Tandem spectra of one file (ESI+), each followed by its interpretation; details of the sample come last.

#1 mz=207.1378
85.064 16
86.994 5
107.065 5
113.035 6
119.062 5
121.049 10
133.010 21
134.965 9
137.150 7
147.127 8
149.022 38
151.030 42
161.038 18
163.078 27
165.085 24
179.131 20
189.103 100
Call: The ion is C13H19O2+. This scan alone may not settle the call. Some main peaks are unassigned, so the spectrum may be mixed. tR 354 s.

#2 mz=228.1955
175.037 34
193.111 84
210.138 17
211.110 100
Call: Ion formula probably C13H26NO2+. Some main peaks are unassigned, so the spectrum may be mixed. tR 355 s.

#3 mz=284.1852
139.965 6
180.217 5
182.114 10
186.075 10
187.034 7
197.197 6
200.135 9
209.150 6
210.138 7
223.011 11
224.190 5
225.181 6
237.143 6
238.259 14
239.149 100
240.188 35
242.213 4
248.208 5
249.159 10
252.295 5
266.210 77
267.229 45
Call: Ion formula probably C15H26NO4+. Some main peaks are unassigned, so the spectrum may be mixed. tR 356 s.

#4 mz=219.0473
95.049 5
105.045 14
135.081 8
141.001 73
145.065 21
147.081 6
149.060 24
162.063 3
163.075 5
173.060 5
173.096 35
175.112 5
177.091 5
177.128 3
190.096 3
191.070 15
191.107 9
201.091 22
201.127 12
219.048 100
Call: Likely Diphenylsulfone, O=S(=O)(c1ccccc1)c1ccccc1 (C12H10O2S, [M+H]+). (p = 0.89). tR 358 s.
Candidates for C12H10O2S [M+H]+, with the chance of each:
Diphenylsulfone, O=S(=O)(c1ccccc1)c1ccccc1: 0.89
something else: 0.11
Assigned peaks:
m/z 219.048 precursor
m/z 173.060 C11H9O2+ (CH2S lost)
m/z 149.060 C9H9O2+ (C3H2S lost)
m/z 147.081 C10H11O+ (C2OS lost)
m/z 145.065 C10H9O+ (C2H2OS lost)
m/z 141.001 C6H5O2S+ (piece *S(=O)(=O)c1ccccc1)
m/z 95.049 C6H7O+

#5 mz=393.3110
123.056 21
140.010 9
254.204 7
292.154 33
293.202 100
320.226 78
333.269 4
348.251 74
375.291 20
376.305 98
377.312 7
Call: Ion formula probably C23H41N2O3+. This scan alone may not settle the call. Some main peaks are unassigned, so the spectrum may be mixed. tR 364 s.

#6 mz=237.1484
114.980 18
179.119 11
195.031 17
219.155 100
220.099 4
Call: The ion is C14H21O3+. This scan alone may not settle the call. Some main peaks are unassigned, so the spectrum may be mixed. tR 365 s.

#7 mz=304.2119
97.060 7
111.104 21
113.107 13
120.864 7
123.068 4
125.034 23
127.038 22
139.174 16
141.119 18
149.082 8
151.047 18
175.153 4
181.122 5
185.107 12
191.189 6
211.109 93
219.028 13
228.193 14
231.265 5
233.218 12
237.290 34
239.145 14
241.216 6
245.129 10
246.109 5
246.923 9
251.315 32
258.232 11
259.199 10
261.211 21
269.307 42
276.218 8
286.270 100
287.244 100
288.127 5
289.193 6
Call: Fragments with one fitting formula: 149.082 C7H9N4+, 113.107 C6H13N2+. Formula: undetermined. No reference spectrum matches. tR 368 s.

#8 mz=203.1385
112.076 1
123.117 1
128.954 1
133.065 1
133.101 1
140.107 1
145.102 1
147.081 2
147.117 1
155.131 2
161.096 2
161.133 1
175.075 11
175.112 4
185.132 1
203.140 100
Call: Ion formula probably C9H19N2O3+. This scan alone may not settle the call. tR 368 s.

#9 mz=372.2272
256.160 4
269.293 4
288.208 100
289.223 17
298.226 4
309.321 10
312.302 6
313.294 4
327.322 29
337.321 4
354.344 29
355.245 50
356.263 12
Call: The ion is C21H30N3O3+. This scan alone may not settle the call. Some main peaks are unassigned, so the spectrum may be mixed. tR 376 s.

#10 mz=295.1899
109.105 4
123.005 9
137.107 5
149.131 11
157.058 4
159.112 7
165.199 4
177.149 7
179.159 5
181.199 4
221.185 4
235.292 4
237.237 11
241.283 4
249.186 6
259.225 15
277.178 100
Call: Ion formula probably C17H27O4+. tR 378 s.

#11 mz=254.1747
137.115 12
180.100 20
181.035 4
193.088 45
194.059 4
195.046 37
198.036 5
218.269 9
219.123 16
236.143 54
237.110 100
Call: The ion is C14H24NO3+. This scan alone may not settle the call. Some main peaks are unassigned, so the spectrum may be mixed. tR 383 s.

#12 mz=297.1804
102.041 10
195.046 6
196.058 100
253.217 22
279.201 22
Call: The ion is C15H25N2O4+. This scan alone may not settle the call. Some main peaks are unassigned, so the spectrum may be mixed. tR 385 s.

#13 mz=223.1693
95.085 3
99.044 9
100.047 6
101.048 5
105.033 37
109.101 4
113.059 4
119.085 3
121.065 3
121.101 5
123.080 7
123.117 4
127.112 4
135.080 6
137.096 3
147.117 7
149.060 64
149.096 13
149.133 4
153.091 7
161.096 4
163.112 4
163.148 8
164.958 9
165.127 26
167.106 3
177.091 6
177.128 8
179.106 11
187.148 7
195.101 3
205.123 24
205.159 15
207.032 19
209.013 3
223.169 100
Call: C14H23O2+; most likely C14H22O2 as [M+H]+. No structure assigned. (p = 0.92). tR 386 s.
Assigned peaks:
m/z 223.169 precursor
m/z 205.159 C14H21O+ (H2O lost)
m/z 187.148 C14H19+ (2 H2O lost)
m/z 179.106 C11H15O2+ (C3H8 lost)
m/z 177.128 C12H17O+ (C2H6O lost)
m/z 167.106 C10H15O2+ (C4H8 lost)
m/z 165.127 C11H17O+ (C3H6O lost)
m/z 163.148 C12H19+ (C2H4O2 lost)
m/z 163.112 C11H15O+ (C3H8O lost)
m/z 161.096 C11H13O+ (C3H10O lost)
m/z 153.091 C9H13O2+ (C5H10 lost)
m/z 149.133 C11H17+ (C3H6O2 lost)
m/z 149.096 C10H13O+ (C4H10O lost)
m/z 147.117 C11H15+ (C3H8O2 lost)
m/z 137.096 C9H13O+ (C5H10O lost)
m/z 135.080 C9H11O+ (C5H12O lost)
m/z 127.112 C8H15O+ (C6H8O lost)
m/z 123.117 C9H15+
m/z 123.080 C8H11O+
m/z 121.101 C9H13+
m/z 121.065 C8H9O+
m/z 119.085 C9H11+
m/z 113.059 C6H9O2+
m/z 109.101 C8H13+
m/z 105.033 C7H5O+
m/z 99.044 C5H7O2+
m/z 95.085 C7H11+

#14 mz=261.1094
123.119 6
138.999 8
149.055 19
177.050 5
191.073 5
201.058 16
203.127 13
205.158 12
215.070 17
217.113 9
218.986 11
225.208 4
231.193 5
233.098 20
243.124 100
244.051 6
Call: Ion formula probably C13H18NaO4+. Another ion of the same compound would help confirm this. Some main peaks are unassigned, so the spectrum may be mixed. tR 389 s.

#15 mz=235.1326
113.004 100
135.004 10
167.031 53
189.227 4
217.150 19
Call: The ion is C14H19O3+. This scan alone may not settle the call. Some main peaks are unassigned, so the spectrum may be mixed. tR 415 s.

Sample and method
Sample origin: Homo sapiens
MS platform: LTQ Orbitrap Velos
Study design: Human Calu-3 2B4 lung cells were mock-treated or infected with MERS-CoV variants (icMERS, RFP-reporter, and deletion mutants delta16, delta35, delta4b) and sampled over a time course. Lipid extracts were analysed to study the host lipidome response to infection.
Sample: treatment: MERS-CoV delta16 mutant infection; time: 0 hours; material: Calu-3 2B4 cells; method: lipidomics, positive mode
Project: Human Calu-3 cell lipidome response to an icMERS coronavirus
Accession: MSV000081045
